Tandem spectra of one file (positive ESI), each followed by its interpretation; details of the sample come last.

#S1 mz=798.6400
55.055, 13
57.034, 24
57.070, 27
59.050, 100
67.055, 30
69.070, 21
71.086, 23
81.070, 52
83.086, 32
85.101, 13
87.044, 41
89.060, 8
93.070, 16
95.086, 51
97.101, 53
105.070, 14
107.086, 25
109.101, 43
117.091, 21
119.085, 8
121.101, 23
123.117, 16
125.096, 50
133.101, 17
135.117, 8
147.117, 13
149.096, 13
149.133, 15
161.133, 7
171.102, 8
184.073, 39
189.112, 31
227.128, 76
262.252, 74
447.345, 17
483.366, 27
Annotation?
Low-mass fragments fit 171.102 C9H15O3+, 161.133 C12H17+, 149.133 C11H17+, 147.117 C11H15+, 135.117 C10H15+, 123.117 C9H15+, 119.085 C9H11+, 109.101 C8H13+, 107.086 C8H11+, 105.070 C8H9+, 97.101 C7H13+, 95.086 C7H11+, 93.070 C7H9+, 89.060 C4H9O2+, 87.044 C4H7O2+, 85.101 C6H13+, 83.086 C6H11+, 81.070 C6H9+, 71.086 C5H11+, 69.070 C5H9+, 67.055 C5H7+, 59.050 C3H7O+, 57.070 C4H9+, 57.034 C3H5O+, 55.055 C4H7+. No formula scored well. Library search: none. RT = 6.3 min

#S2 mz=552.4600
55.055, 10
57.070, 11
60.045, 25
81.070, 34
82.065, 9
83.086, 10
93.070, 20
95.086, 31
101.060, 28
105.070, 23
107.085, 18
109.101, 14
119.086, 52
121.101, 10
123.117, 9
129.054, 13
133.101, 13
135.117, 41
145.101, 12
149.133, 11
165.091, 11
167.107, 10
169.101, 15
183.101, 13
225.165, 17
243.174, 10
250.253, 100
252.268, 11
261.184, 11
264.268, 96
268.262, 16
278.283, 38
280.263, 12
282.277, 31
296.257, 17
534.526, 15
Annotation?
Low-mass fragments fit 169.101 C13H13+, 149.133 C11H17+, 145.101 C11H13+, 135.117 C10H15+, 123.117 C9H15+, 119.086 C9H11+, 109.101 C8H13+, 107.085 C8H11+, 105.070 C8H9+, 95.086 C7H11+, 93.070 C7H9+, 83.086 C6H11+, 82.065 C5H8N+, 81.070 C6H9+, 60.045 C2H6NO+, 57.070 C4H9+, 55.055 C4H7+. Formula candidates: C33H62NO5+ (88% of fragment height). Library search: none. RT = 6.3 min

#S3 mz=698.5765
55.055, 8 C4H7+
57.070, 28 C4H9+
59.050, 81 C3H7O+
69.070, 6 C5H9+
71.086, 33 C5H11+
73.065, 9 C4H9O+
81.070, 16 C6H9+
83.086, 9 C6H11+
85.101, 26 C6H13+
87.044, 36 C4H7O2+
89.060, 40
93.070, 10 C7H9+
95.086, 19 C7H11+
97.101, 5 C7H13+
103.075, 100 C5H11O2+
105.070, 4 C8H9+
107.086, 9 C8H11+
109.065, 5 C7H9O+
109.101, 15 C8H13+
117.091, 11 C6H13O2+
119.086, 24 C9H11+
121.101, 5
123.117, 4 C9H15+
125.096, 12
131.071, 5 C6H11O3+
133.086, 12
133.101, 12
135.117, 8 C10H15+
147.102, 37 C7H15O3+
147.116, 8 C11H15+
149.096, 14 C10H13O+
151.112, 10 C10H15O+
167.107, 9 C10H15O2+
183.101, 4 C10H15O3+
361.240, 4
447.350, 8
What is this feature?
Best ion formula, uncertain: C37H80NO10+. RT = 6.3 min.
Structure candidates for C37H76O10 [M+NH4]+, most likely first: CCCCCCCCCCCCCCCCCCOCCOCCOCCOCCOCCOCCOCCOCCOCCOC 0.38; not listed 0.62

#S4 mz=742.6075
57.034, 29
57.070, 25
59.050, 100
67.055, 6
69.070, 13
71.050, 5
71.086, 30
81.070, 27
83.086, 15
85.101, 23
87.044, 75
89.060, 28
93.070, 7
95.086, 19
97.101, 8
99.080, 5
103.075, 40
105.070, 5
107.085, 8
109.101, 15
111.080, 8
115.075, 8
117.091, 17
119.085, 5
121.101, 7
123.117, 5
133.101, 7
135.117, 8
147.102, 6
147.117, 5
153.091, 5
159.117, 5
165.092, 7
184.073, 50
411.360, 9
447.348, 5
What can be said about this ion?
Low-mass fragments fit 165.092 C10H13O2+, 147.102 C7H15O3+, 135.117 C10H15+, 123.117 C9H15+, 119.085 C9H11+, 109.101 C8H13+, 107.085 C8H11+, 105.070 C8H9+, 97.101 C7H13+, 95.086 C7H11+, 93.070 C7H9+, 89.060 C4H9O2+, 87.044 C4H7O2+, 85.101 C6H13+, 83.086 C6H11+, 81.070 C6H9+, 71.086 C5H11+, 69.070 C5H9+, 67.055 C5H7+, 59.050 C3H7O+, 57.070 C4H9+, 57.034 C3H5O+. Formula candidates: C43H85NO6P+ (100% of fragment height). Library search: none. RT = 6.3 min

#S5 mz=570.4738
57.034, 5 C3H5O+
57.070, 5 C4H9+
81.070, 26 C6H9+
85.065, 4 C5H9O+
87.044, 5 C4H7O2+
93.070, 10 C7H9+
95.085, 18 C7H11+
99.044, 5 C5H7O2+
105.070, 10 C8H9+
107.086, 10 C8H11+
109.101, 12 C8H13+
111.080, 4 C7H11O+
119.085, 20 C9H11+
121.064, 6 C8H9O+
121.101, 10
123.081, 22
123.117, 5 C9H15+
125.096, 10
133.101, 18
135.116, 5 C10H15+
137.096, 4 C9H13O+
145.101, 15 C11H13+
149.096, 6 C10H13O+
151.112, 100 C10H15O+
153.127, 4
163.112, 10 C11H15O+
167.107, 9 C10H15O2+
175.112, 6 C12H15O+
179.106, 27 C11H15O2+
183.118, 5 C14H15+
225.164, 11 C17H21+
227.202, 5 C14H27O2+
243.174, 23 C17H23O+
261.185, 41 C17H25O2+
279.195, 31 C17H27O3+
447.348, 5
Which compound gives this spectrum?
Best ion formula, uncertain: C33H64NO6+. RT = 6.4 min

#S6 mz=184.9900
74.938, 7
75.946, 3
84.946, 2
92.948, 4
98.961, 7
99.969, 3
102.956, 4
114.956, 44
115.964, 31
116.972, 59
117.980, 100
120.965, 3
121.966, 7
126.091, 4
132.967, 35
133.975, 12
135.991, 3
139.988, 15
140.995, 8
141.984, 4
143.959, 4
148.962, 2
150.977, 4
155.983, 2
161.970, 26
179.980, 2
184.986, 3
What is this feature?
Reads as inorganic or metal-containing ion. RT = 6.4 min

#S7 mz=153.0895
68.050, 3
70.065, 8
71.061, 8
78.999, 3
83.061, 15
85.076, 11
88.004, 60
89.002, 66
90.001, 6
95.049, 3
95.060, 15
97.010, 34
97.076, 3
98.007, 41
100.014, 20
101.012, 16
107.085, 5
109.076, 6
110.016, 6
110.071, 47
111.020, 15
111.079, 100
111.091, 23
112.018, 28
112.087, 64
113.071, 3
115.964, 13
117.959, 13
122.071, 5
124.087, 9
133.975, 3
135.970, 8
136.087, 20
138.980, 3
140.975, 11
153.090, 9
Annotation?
Losses from the precursor: C2H2O to 111.079. Low-mass fragments fit 124.087 C6H10N3+, 122.071 C6H8N3+, 111.091 C6H11N2+, 110.071 C5H8N3+, 109.076 C6H9N2+, 107.085 C8H11+, 95.060 C5H7N2+, 85.076 C4H9N2+, 83.061 C4H7N2+. No formula scored well. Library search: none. RT = 6.4 min

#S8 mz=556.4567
57.070, 5 C4H9+
59.050, 13 C3H7O+
71.086, 4
73.029, 6 C3H5O2+
81.070, 22 C6H9+
85.101, 3
87.044, 100 C4H7O2+
89.060, 5
93.070, 3
95.086, 3
97.101, 3
99.044, 5 C5H7O2+
101.060, 7 C5H9O2+
107.086, 4
109.101, 3
111.080, 4 C7H11O+
121.101, 4
129.055, 4 C6H9O3+
133.086, 3
145.101, 3
149.096, 9 C10H13O+
151.112, 5 C10H15O+
163.112, 7 C11H15O+
167.107, 22 C10H15O2+
191.107, 11 C12H15O2+
209.117, 35 C12H17O3+
227.128, 5 C12H19O4+
521.421, 3
Identity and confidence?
Likely formula C32H58O6 ([M+NH4]+, ion C32H62NO6+). RT = 6.4 min

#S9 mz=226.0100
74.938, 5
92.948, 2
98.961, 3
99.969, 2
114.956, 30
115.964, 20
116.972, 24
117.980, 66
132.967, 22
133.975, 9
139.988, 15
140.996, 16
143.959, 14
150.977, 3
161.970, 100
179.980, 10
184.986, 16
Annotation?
Reads as inorganic or metal-containing ion. RT = 6.4 min

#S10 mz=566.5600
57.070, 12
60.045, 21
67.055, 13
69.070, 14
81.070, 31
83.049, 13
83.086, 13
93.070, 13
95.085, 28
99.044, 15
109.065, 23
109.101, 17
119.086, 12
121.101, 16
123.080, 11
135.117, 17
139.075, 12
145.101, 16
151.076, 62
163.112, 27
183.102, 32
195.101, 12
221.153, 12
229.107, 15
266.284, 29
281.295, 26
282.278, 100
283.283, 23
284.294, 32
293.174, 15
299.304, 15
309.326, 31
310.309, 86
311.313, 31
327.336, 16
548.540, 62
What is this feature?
Low-mass fragments fit 163.112 C11H15O+, 145.101 C11H13+, 135.117 C10H15+, 119.086 C9H11+, 109.101 C8H13+, 109.065 C7H9O+, 95.085 C7H11+, 93.070 C7H9+, 83.086 C6H11+, 83.049 C5H7O+, 81.070 C6H9+, 69.070 C5H9+, 67.055 C5H7+, 60.045 C2H6NO+, 57.070 C4H9+. No formula scored well. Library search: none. RT = 6.4 min

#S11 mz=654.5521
57.070, 29 C4H9+
59.050, 64 C3H7O+
67.055, 4
71.086, 29 C5H11+
73.065, 6 C4H9O+
81.070, 13 C6H9+
83.086, 10 C6H11+
85.101, 29 C6H13+
87.044, 23 C4H7O2+
89.060, 43
93.070, 10 C7H9+
95.086, 13 C7H11+
97.101, 3
103.075, 100 C5H11O2+
107.085, 7 C8H11+
109.065, 8 C7H9O+
109.101, 8 C8H13+
117.091, 7 C6H13O2+
119.086, 3
121.086, 3
121.101, 8
123.080, 7
123.117, 3
131.070, 3
133.101, 7
135.117, 6 C10H15+
137.096, 3
145.101, 4
147.102, 32 C7H15O3+
149.096, 6 C10H13O+
151.112, 13 C10H15O+
159.117, 4
167.106, 3
183.102, 4
229.217, 4 C14H29O2+
447.346, 8
Best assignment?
Tentatively CCCCCCCCCCCCCCCCCCOCCOCCOCCOCCOCCOCCOCCOCCOC or a related isomer (C35H72O9, [M+NH4]+). A better scan would help confirm this. RT = 6.4 min.
Structure candidates for C35H72O9 [M+NH4]+, most likely first: CCCCCCCCCCCCCCCCCCOCCOCCOCCOCCOCCOCCOCCOCCOC 0.30; not listed 0.70

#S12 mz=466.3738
57.070, 48 C4H9+
65.026, 3
69.070, 8 C5H9+
71.086, 44 C5H11+
73.029, 68 C3H5O2+
81.070, 5 C6H9+
83.086, 3
85.101, 31 C6H13+
87.044, 17 C4H7O2+
89.060, 100
95.086, 12 C7H11+
97.101, 4 C7H13+
106.846, 3
109.101, 4
123.117, 3
133.086, 83
135.117, 4
150.070, 3
177.112, 16
191.167, 3
195.005, 3
198.124, 4
227.796, 3
237.059, 3
239.149, 81 C10H23O6+
252.890, 3
267.146, 4
271.947, 4
421.353, 18 C23H49O6+ (CH3NO lost)
Which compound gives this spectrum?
Likely formula C24H48O7 ([M+NH4]+, ion C24H52NO7+). Class: Carboxylic acids and derivatives. A better scan would help confirm this. RT = 6.4 min.
Structure candidates for C24H48O7 [M+NH4]+, most likely first: CCCCCCCCCCCCCC(=O)OCCOCCOCCOCCOCCO 0.05; CCCCCCCCCCCCCOCCOCCOCCOCCOCCOC=O (in silico) 0.05; CCCCCCCCCCCCOCCOCCOCCOCCOCCOC(C)=O 0.03; not listed 0.87

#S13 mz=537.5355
57.070, 4
69.070, 4
81.070, 7 C6H9+
93.070, 5 C7H9+
95.086, 7 C7H11+
105.070, 5 C8H9+
107.086, 4
109.101, 5 C8H13+
119.085, 9 C9H11+
121.101, 6
123.117, 5 C9H15+
133.101, 6
143.086, 3
145.101, 8 C11H13+
147.117, 4 C11H15+
157.101, 5 C12H13+
159.116, 4
183.118, 3
185.133, 3
197.132, 4
281.295, 32 C18H37N2+
282.279, 100 C18H36NO+
283.283, 6
299.306, 20 C18H39N2O+
537.534, 4 C34H69N2O2+ precursor
Best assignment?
Tentatively N-[2-(hexadecanoylamino)ethyl]hexadecanamide, CCCCCCCCCCCCCCCC(=O)NCCNC(=O)CCCCCCCCCCCCCCC or a related isomer (C34H68N2O2, [M+H]+). RT = 6.4 min.
Structure candidates for C34H68N2O2 [M+H]+, most likely first: N-[2-(hexadecanoylamino)ethyl]hexadecanamide, CCCCCCCCCCCCCCCC(=O)NCCNC(=O)CCCCCCCCCCCCCCC 0.65; 2-hexyl-N-[2-(2-hexyldecanoylamino)ethyl]decanamide, CCCCCCCCC(CCCCCC)C(=O)NCCNC(=O)C(CCCCCC)CCCCCCCC 0.04; not listed 0.31

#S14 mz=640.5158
55.055, 15 C4H7+
57.034, 28 C3H5O+
57.070, 49 C4H9+
60.045, 54
67.055, 26 C5H7+
69.070, 27 C5H9+
71.086, 39 C5H11+
81.070, 60 C6H9+
83.086, 40 C6H11+
93.070, 43 C7H9+
95.085, 68 C7H11+
97.101, 36 C7H13+
99.044, 28 C5H7O2+
107.086, 43 C8H11+
109.065, 27 C7H9O+
109.101, 46 C8H13+
111.081, 33 C7H11O+
119.086, 26 C9H11+
121.101, 27
125.096, 58
127.076, 27 C7H11O2+
133.101, 33
135.117, 34 C10H15+
149.096, 38 C10H13O+
151.112, 32 C10H15O+
153.091, 37 C9H13O2+
167.106, 28 C10H15O2+
183.101, 28 C10H15O3+
264.268, 100 C18H34N+
265.274, 58
282.278, 42 C18H36NO+
293.174, 34 C17H25O4+
311.293, 31 C20H39O2+
313.272, 43 C19H37O3+
411.361, 33
622.610, 36
Annotation?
Best ion formula, uncertain: C37H70NO7+. A better scan would help confirm this. RT = 6.4 min

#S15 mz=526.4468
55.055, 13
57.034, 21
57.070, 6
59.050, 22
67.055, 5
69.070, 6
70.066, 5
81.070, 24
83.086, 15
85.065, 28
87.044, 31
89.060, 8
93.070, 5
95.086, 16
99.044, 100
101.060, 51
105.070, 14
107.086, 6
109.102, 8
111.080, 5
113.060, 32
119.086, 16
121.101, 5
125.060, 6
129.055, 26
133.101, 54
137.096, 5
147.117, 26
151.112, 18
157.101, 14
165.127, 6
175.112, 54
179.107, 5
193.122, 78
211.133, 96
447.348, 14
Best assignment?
Formula candidates: C31H60NO5+ (97% of fragment height). Under C31H60NO5+: fragments: 211.133 C12H19O3+, 193.122 C12H17O2+, 179.107 C11H15O2+, 175.112 C12H15O+, 165.127 C11H17O+, 157.101 C12H13+, 151.112 C10H15O+, 147.117 C11H15+, 137.096 C9H13O+, 129.055 C6H9O3+, 125.060 C7H9O2+, 119.086 C9H11+, 113.060 C6H9O2+, 111.080 C7H11O+, 109.102 C8H13+, 107.086 C8H11+, 105.070 C8H9+, 101.060 C5H9O2+, 99.044 C5H7O2+, 95.086 C7H11+, 93.070 C7H9+, 87.044 C4H7O2+, 85.065 C5H9O+, 83.086 C6H11+, 81.070 C6H9+, 69.070 C5H9+, 67.055 C5H7+, 59.050 C3H7O+, 57.070 C4H9+, 57.034 C3H5O+, 55.055 C4H7+. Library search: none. RT = 6.4 min

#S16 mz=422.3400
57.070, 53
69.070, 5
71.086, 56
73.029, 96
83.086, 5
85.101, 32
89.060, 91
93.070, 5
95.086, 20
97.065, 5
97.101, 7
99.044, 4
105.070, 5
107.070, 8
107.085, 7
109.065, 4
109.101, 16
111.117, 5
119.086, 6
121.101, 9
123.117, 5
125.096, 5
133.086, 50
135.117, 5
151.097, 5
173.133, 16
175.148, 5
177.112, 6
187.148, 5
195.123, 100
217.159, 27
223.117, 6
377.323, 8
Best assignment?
Low-mass fragments fit 173.133 C13H17+, 119.086 C9H11+, 111.117 C8H15+, 109.101 C8H13+, 107.085 C8H11+, 107.070 C4H11O3+, 105.070 C8H9+, 97.101 C7H13+, 95.086 C7H11+, 93.070 C7H9+, 89.060 C4H9O2+, 85.101 C6H13+, 73.029 C3H5O2+, 71.086 C5H11+, 57.070 C4H9+. No formula scored well. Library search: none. RT = 6.4 min

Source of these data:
Organism or sample type: Homo sapiens
MS platform: Q Exactive
Preparation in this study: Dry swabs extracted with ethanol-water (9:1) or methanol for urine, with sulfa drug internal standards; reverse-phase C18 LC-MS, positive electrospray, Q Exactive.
Extract: ethanol-water (9:1)
Method: C18 positive ESI, Q Exactive
Clinical group: healthy
Material: vagina
Dataset: Amerindians UrbanizationGradient
MassIVE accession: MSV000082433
